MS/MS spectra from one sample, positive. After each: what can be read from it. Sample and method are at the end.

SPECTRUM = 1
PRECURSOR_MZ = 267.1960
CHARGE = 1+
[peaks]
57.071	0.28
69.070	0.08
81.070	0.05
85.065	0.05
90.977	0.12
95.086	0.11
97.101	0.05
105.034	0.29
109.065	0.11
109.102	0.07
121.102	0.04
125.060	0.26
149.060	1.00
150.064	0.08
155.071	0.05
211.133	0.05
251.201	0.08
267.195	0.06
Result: C16H27O3+; most likely C16H26O3 as [M+H]+. No structure assigned. Much of the strong signal is not assigned to this ion. Elutes at 5.1 min.

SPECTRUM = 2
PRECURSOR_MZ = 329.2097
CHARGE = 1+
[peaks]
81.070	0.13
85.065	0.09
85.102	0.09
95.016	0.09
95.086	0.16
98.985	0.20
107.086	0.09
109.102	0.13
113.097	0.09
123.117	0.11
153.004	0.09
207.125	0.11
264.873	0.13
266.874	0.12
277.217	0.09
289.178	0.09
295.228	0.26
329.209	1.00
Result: Ion formula C16H34KO4+; adduct and structure open. This ion alone may not settle the call. Elutes at 5.2 min.

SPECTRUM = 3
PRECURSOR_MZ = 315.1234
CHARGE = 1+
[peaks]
57.071	0.03
67.055	0.03
69.070	0.03
71.086	0.03
81.070	0.07 = C6H9+
83.086	0.03
85.065	0.03
95.086	0.05 = C7H11+
105.034	0.15 = C7H5O+ benzoyl
109.101	0.05 = C8H13+
149.060	1.00 = C9H9O2+ (loss of C9H10O3)
150.063	0.09
223.064	0.13
225.043	0.21
227.023	0.03
253.217	0.03
279.232	0.05
299.062	0.05
Result: Likely Diethylene glycol dibenzoate, O=C(OCCOCCOC(=O)c1ccccc1)c1ccccc1 (C18H18O5, [M+H]+). Confidence 0.75. Elutes at 5.0 min.
Candidates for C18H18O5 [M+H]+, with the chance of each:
  Diethylene glycol dibenzoate, O=C(OCCOCCOC(=O)c1ccccc1)c1ccccc1 75%
  none of these 25%

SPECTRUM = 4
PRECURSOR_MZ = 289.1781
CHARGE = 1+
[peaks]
57.070	0.06 = C4H9+
69.070	0.02 = C5H9+
71.086	0.02 = C5H11+
81.070	0.04 = C6H9+
90.977	0.15
95.086	0.05 = C7H11+ (loss of C9H15NaO3)
105.070	0.02 = C8H9+ (loss of C8H17NaO3)
107.086	0.02 = C8H11+ (loss of C8H15NaO3)
109.101	0.02 = C8H13+ (loss of C8H13NaO3)
121.101	0.02 = C9H13+ (loss of C7H13NaO3)
133.102	0.02 = C10H13+ (loss of C6H13NaO3)
211.206	0.04
220.935	0.05
231.138	0.03
232.108	0.03 = C12H17NaO3+•
233.115	0.05 = C12H18NaO3+ (loss of C4H8)
273.149	0.05
289.178	1.00 = precursor
Result: C16H26NaO3+; most likely C16H26O3 as [M+Na]+. No structure assigned. This ion alone may not settle the call. Confidence 0.87. Elutes at 5.1 min.

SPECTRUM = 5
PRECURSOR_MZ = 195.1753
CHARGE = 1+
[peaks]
57.070	0.30 = C4H9+ (loss of C9H14O)
83.930	0.06
95.086	0.06 = C7H11+ (loss of C6H12O)
109.102	0.07 = C8H13+ (loss of C5H10O)
111.081	0.08 = C7H11O+ (loss of C6H12)
113.941	0.08
113.964	0.28
125.965	0.09
126.973	0.09
131.952	0.13
131.975	0.08
139.112	1.00 = C9H15O+ (loss of C4H8)
140.116	0.07
149.962	0.10
154.968	0.06
155.975	0.09
172.978	0.11
195.175	0.69 = precursor
Result: C13H23O+; most likely C13H22O as [M+H]+. No structure assigned. Confidence 0.88. Elutes at 5.2 min.

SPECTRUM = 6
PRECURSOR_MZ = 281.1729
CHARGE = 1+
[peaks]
57.071	0.59 = C4H9+
60.045	0.30
67.055	0.31 = C5H7+
69.070	0.61 = C5H9+
71.086	0.33 = C5H11+
81.070	0.47 = C6H9+
83.086	0.40 = C6H11+ (loss of C8H15NaO4)
85.102	0.21 = C6H13+ (loss of C8H13NaO4)
93.070	0.24 = C7H9+ (loss of C7H17NaO4)
95.086	0.66 = C7H11+ (loss of C7H15NaO4)
97.101	0.39 = C7H13+ (loss of C7H13NaO4)
109.101	0.66 = C8H13+ (loss of C6H13NaO4)
123.117	0.31 = C9H15+ (loss of C5H11NaO4)
125.009	0.29
149.133	0.21 = C11H17+ (loss of C3H9NaO4)
240.269	0.34
265.217	0.23
281.173	1.00 = precursor
Result: Best ion formula, uncertain: C14H26NaO4+. Confidence 0.76. Elutes at 5.1 min.

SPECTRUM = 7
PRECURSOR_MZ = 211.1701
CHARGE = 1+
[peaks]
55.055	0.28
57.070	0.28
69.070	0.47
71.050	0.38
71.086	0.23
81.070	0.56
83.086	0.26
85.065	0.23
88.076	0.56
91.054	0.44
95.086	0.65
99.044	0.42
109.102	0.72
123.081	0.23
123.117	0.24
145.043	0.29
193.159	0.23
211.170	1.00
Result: Precursor loses H2O to 193.159. Fragments with one fitting formula: 123.117 C9H15+, 123.081 C8H11O+, 109.102 C8H13+, 99.044 C5H7O2+, 95.086 C7H11+, 85.065 C5H9O+, 83.086 C6H11+, 81.070 C6H9+, 71.086 C5H11+, 71.050 C4H7O+, 69.070 C5H9+, 57.070 C4H9+, 55.055 C4H7+. Formula: undetermined. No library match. Elutes at 5.1 min.

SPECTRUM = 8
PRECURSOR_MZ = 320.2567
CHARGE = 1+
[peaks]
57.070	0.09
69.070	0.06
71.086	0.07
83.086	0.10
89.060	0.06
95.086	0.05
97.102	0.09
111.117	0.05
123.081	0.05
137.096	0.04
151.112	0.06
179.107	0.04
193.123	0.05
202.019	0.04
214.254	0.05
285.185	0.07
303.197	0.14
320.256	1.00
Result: Fragments with one fitting formula: 111.117 C8H15+, 97.102 C7H13+, 95.086 C7H11+, 89.060 C4H9O2+, 83.086 C6H11+, 71.086 C5H11+, 69.070 C5H9+, 57.070 C4H9+. Possible markers: 89.060 (polyethylene glycol unit). Formula: undetermined. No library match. Elutes at 5.2 min.

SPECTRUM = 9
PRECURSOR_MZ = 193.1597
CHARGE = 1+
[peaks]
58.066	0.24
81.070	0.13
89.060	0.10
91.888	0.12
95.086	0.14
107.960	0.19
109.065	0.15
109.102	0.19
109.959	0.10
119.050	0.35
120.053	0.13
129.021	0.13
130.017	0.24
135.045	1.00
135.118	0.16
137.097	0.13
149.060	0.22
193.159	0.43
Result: Best ion formula, uncertain: C13H21O+. The call may need more than this one scan. Much of the strong signal is not assigned to this ion. Elutes at 5.4 min.

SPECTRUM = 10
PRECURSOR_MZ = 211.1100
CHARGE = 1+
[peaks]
55.055	0.11 = C4H7+ (loss of C4H13O4P)
57.070	0.08 = C4H9+ (loss of C4H11O4P)
64.978	0.02
67.055	0.02
69.070	0.04 = C5H9+ (loss of C3H11O4P)
81.070	0.07 = C6H9+ (loss of C2H11O4P)
83.086	0.37 = C6H11+ (loss of C2H9O4P)
84.089	0.02
85.065	0.03
88.076	0.04
95.086	0.05 = C7H11+ (loss of CH9O4P)
98.984	1.00 = H4O4P+ (loss of C8H16)
99.044	0.02
105.034	0.06
109.102	0.03
123.117	0.03
129.103	0.08
154.099	0.05
Result: Best ion formula, uncertain: C8H20O4P+. Likely class: Organic phosphoric acids and derivatives. Confidence 0.55. Elutes at 5.3 min.
Candidates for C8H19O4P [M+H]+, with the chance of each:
  Octyl dihydrogen phosphate, CCCCCCCCOP(=O)(O)O 21%
  none of these 79%

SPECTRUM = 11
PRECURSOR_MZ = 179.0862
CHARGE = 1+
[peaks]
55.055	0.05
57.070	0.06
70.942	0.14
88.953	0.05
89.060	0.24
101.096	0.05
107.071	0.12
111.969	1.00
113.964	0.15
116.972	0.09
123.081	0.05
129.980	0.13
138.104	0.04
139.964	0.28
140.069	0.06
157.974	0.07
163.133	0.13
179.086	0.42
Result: Likely inorganic or metal-containing ion. Confidence 0.80. Elutes at 5.4 min.

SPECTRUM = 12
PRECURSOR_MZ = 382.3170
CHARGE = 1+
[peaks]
57.070	0.18 = C4H9+
64.978	0.08
71.086	0.39 = C5H11+
81.070	0.08 = C6H9+
85.101	0.15 = C6H13+
89.060	1.00 = C4H9O2+
90.063	0.08
123.042	0.08
129.048	0.10
133.086	0.52 = C6H13O3+
145.043	0.09
151.097	0.08 = C6H15O4+
177.113	0.10 = C8H17O4+
205.838	0.07
239.149	0.25 = C10H23O6+ (loss of C9H21N)
246.945	0.09
365.249	0.17
365.290	0.15 = C19H41O6+ (loss of NH3)
Result: [M+NH4]+ of C19H40O6; a weak lead is 3,6,9,12,15-Pentaoxatetracosan-1-ol, CCCCCCCCCOCCOCCOCCOCCOCCO or something close to it. Likely class: Organooxygen compounds. Confidence 0.51. Elutes at 5.1 min.
Candidates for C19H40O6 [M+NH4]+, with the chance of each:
  3,6,9,12,15-Pentaoxatetracosan-1-ol, CCCCCCCCCOCCOCCOCCOCCOCCO 37%
  CCC(C)CCCCCOCCOCCOCCOCCOCCO 7%
  CCCCCCC(C)COCCOCCOCCOCCOCCO 7%
  CCCC(C)CCCCOCCOCCOCCOCCOCCO 5%
  CCCCCC(C)CCOCCOCCOCCOCCOCCO 5%
  none of these 39%

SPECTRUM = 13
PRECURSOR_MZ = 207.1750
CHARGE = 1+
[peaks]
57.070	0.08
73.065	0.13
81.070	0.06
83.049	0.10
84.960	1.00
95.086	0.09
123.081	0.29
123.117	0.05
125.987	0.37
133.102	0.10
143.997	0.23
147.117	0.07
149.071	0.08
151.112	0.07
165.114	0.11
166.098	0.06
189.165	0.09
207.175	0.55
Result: Ion formula C14H23O+; adduct and structure open. Much of the strong signal is not assigned to this ion. Elutes at 5.2 min.

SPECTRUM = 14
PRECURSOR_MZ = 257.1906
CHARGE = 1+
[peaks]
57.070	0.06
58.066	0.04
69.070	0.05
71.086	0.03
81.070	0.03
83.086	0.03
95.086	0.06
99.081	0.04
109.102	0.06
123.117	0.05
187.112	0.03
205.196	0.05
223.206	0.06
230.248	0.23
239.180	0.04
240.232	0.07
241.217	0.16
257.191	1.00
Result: Best ion formula, uncertain: C18H25O+. Elutes at 5.4 min.

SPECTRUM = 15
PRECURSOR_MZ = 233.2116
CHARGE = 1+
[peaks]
57.070	0.43 = C4H9+ (loss of C9H20O3)
71.086	0.72 = C5H11+ (loss of C8H18O3)
72.089	0.05
85.101	0.36 = C6H13+ (loss of C7H16O3)
86.105	0.03
89.060	1.00
90.063	0.06
107.071	0.50 = C4H11O3+ (loss of C9H18)
108.074	0.03
119.086	0.02
217.159	0.03
Result: Tentatively 2-(2-nonoxyethoxy)ethanol, CCCCCCCCCOCCOCCO (C13H28O3, [M+H]+). Confidence 0.57. Elutes at 5.1 min.
Candidates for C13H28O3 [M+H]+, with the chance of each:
  2-(2-nonoxyethoxy)ethanol, CCCCCCCCCOCCOCCO 57%
  2-[2-(7-methyloctoxy)ethoxy]ethanol, CC(C)CCCCCCOCCOCCO 4%
  none of these 39%

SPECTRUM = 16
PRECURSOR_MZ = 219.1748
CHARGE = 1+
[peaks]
57.071	0.12 = C4H9+ (loss of C11H14O)
82.945	0.09
90.977	0.53
109.101	0.05 = C8H13+ (loss of C7H10O)
111.081	0.05 = C7H11O+ (loss of C8H12)
119.086	0.19 = C9H11+ (loss of C6H12O)
121.065	0.13 = C8H9O+ (loss of C7H14)
133.102	0.08 = C10H13+ (loss of C5H10O)
135.081	0.16 = C9H11O+ (loss of C6H12)
135.117	0.05 = C10H15+ (loss of C5H8O)
145.102	0.10 = C11H13+ (loss of C4H10O)
161.133	0.06 = C12H17+ (loss of C3H6O)
161.797	0.05
176.120	0.07 = C12H16O+•
198.019	0.06
201.165	0.07 = C15H21+ (loss of H2O)
203.144	0.06 = C14H19O+ (loss of CH4)
219.175	1.00 = precursor
Result: C15H23O+; most likely C15H22O as [M+H]+. No structure assigned. Confidence 0.91. Elutes at 5.3 min.

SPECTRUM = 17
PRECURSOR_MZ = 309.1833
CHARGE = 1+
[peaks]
57.070	0.23 = C4H9+
69.070	0.14 = C5H9+
71.086	0.30 = C5H11+
81.070	0.06 = C6H9+
83.086	0.10 = C6H11+
85.101	0.13 = C6H13+
89.060	0.15 = C4H9O2+
90.977	0.17
95.086	0.11 = C7H11+
97.101	0.11 = C7H13+
98.984	0.70 = H4O4P+
107.086	0.06 = C8H11+
109.102	0.08 = C8H13+
112.076	0.07
151.097	0.17
155.047	0.09 = C4H12O4P+ (loss of C10H18O)
291.196	0.09
309.183	1.00 = precursor
Result: Best ion formula, uncertain: C14H30O5P+. Confidence 0.67. Elutes at 5.3 min.
Candidates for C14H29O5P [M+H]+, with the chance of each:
  phosphono tetradecanoate, CCCCCCCCCCCCCC(=O)OP(=O)(O)O 31%
  phosphono 2-ethyldodecanoate, CCCCCCCCCCC(CC)C(=O)OP(=O)(O)O 6%
  none of these 63%

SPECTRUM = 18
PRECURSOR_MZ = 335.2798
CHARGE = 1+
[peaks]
57.070	0.31 = C4H9+
64.978	0.09
69.045	0.07
71.086	0.28 = C5H11+
83.086	0.03
85.102	0.22 = C6H13+
89.060	1.00
90.063	0.05
90.977	0.05
107.071	0.04
133.086	0.34
134.090	0.03
151.097	0.06 = C6H15O4+ (loss of C12H24O)
177.113	0.05
195.123	0.15 = C8H19O5+ (loss of C10H20)
206.116	0.07
335.278	0.02 = precursor
Result: [M+H]+ of C18H38O5; a weak lead is 2-[2-[2-(2-decoxyethoxy)ethoxy]ethoxy]ethanol, CCCCCCCCCCOCCOCCOCCOCCO or something close to it. Likely class: Organooxygen compounds. Confidence 0.69. Elutes at 5.4 min.
Candidates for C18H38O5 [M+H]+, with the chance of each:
  2-[2-[2-(2-decoxyethoxy)ethoxy]ethoxy]ethanol, CCCCCCCCCCOCCOCCOCCOCCO 69%
  none of these 31%

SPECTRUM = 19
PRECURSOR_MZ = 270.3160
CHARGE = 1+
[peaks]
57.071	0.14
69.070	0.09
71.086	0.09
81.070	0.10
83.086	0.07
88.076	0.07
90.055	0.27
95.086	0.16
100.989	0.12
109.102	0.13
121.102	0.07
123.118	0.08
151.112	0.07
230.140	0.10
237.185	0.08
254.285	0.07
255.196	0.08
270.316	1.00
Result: Best ion formula, uncertain: C18H40N+. Elutes at 5.3 min.

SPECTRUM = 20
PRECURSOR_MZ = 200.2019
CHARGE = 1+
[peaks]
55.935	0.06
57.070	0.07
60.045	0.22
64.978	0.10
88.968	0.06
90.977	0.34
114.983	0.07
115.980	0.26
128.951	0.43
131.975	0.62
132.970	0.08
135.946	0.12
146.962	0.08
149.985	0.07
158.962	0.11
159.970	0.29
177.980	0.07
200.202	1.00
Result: Likely inorganic or metal-containing ion. Confidence 0.80. Elutes at 5.4 min.

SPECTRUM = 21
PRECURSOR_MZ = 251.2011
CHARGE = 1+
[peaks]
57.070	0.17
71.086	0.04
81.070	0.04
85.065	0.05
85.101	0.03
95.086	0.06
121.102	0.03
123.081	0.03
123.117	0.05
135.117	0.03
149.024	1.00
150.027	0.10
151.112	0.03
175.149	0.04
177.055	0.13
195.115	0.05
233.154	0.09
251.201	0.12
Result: Best ion formula, uncertain: C16H27O2+. Much of the strong signal is not assigned to this ion. Elutes at 5.1 min.

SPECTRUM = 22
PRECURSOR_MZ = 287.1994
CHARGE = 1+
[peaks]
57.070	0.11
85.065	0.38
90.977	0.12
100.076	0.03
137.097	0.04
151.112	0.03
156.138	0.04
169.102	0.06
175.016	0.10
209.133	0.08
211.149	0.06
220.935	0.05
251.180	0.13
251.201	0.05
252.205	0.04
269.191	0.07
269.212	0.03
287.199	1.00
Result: Fragments with one fitting formula: 169.102 C13H13+, 151.112 C10H15O+, 137.097 C9H13O+, 85.065 C5H9O+, 57.070 C4H9+. Formula: undetermined. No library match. Elutes at 5.3 min.

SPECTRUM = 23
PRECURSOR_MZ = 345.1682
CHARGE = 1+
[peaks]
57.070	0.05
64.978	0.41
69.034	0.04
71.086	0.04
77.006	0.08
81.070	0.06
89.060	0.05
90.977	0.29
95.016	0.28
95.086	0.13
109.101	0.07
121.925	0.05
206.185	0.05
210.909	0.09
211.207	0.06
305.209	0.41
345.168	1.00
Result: Fragments with one fitting formula: 109.101 C8H13+, 95.086 C7H11+, 89.060 C4H9O2+, 81.070 C6H9+, 71.086 C5H11+, 69.034 C4H5O+, 57.070 C4H9+. Formula: undetermined. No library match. Elutes at 5.3 min.

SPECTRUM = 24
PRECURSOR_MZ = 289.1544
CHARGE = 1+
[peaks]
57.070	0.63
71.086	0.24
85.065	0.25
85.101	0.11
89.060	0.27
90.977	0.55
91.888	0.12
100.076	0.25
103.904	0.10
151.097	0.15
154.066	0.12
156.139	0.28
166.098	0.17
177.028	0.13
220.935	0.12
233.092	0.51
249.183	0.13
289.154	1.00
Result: Precursor loses C4H8 to 233.092. Fragments with one fitting formula: 166.098 C8H12N3O+, 156.139 C9H18NO+, 100.076 C5H10NO+, 89.060 C4H9O2+, 85.101 C6H13+, 85.065 C5H9O+, 71.086 C5H11+, 57.070 C4H9+. Possible markers: 89.060 (polyethylene glycol unit). Formula: undetermined. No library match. Elutes at 5.3 min.

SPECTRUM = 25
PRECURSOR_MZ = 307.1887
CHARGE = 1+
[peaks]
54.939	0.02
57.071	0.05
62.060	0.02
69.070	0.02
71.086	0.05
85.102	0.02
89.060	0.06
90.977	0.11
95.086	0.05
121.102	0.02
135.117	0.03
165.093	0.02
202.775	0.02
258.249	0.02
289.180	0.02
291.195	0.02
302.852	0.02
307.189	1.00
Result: Fragments with one fitting formula: 135.117 C10H15+, 121.102 C9H13+, 95.086 C7H11+, 89.060 C4H9O2+, 85.102 C6H13+, 71.086 C5H11+, 69.070 C5H9+, 62.060 C2H8NO+, 57.071 C4H9+. Possible markers: 89.060 (polyethylene glycol unit). Formula: undetermined. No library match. Elutes at 5.0 min.

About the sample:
MS platform: Q Exactive
Study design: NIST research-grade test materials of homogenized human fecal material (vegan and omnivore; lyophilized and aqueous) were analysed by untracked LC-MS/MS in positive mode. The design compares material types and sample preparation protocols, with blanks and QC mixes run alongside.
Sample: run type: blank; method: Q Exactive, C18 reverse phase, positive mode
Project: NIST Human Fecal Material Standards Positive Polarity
